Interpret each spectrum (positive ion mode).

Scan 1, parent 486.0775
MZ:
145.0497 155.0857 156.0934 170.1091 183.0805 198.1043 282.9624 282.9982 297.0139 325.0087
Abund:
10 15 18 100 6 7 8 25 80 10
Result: Neutral losses: C8H13NO5 to 282.9982. Small ions: 155.0857 C12H11+, 145.0497 C6H9O4+. Candidate ion formulas, none certain: C24H21ClNO6S+ (score 0.09, explains 97%). Retention time: 577 s.

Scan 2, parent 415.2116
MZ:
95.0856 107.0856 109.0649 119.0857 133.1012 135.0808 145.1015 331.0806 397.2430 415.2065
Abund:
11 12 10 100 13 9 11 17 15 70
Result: Small ions: 145.1015 C11H13+, 133.1012 C10H13+, 119.0857 C9H11+, 107.0856 C8H11+, 95.0856 C7H11+. Candidate ion formulas, none certain: C24H31O6+ (score 0.64, explains 84%). Retention time: 583 s.

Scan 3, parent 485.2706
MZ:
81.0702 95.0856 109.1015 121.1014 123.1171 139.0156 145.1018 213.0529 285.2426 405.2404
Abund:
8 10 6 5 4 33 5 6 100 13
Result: Small ions: 109.1015 C8H13+, 95.0856 C7H11+, 81.0702 C6H9+. Retention time: 583 s.

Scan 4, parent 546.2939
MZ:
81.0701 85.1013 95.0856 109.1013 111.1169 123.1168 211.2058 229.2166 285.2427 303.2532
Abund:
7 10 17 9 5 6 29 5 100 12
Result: A weak lead: SQMG 14:0, C23H44O11S, [M+NH4]+. (p = 0.67). Retention time: 585 s.

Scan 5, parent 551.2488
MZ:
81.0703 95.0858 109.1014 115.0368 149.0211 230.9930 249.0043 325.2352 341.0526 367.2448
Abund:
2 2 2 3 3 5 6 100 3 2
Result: Likely the lipid SQMG 14:0 (C23H44O11S, [M+Na]+). (p = 0.78). Retention time: 585 s.

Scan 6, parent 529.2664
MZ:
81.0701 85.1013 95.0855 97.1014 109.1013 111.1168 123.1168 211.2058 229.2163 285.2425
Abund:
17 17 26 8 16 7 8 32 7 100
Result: Likely the lipid SQMG 14:0 (C23H44O11S, [M+H]+). (p = 0.80). Retention time: 585 s.

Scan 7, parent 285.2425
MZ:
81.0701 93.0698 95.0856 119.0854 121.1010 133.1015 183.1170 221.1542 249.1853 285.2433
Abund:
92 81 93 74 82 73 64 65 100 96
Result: Best ion formula, uncertain: C17H33O3+. (p = 0.79). Retention time: 586 s.

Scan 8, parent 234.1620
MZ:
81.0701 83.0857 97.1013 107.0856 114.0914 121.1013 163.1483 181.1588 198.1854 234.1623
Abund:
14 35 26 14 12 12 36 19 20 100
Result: Neutral losses: HCl to 198.1854. Best ion formula, uncertain: C12H25ClNO+. (p = 0.79). Retention time: 591 s.

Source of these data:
Source given for the study: environmental samples
Instrument: Q Exactive
Preparation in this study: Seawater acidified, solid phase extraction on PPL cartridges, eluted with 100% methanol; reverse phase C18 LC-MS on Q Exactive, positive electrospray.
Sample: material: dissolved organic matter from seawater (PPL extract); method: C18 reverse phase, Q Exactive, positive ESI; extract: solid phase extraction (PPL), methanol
Dataset: Lab ETNP 2017 and 2018
MassIVE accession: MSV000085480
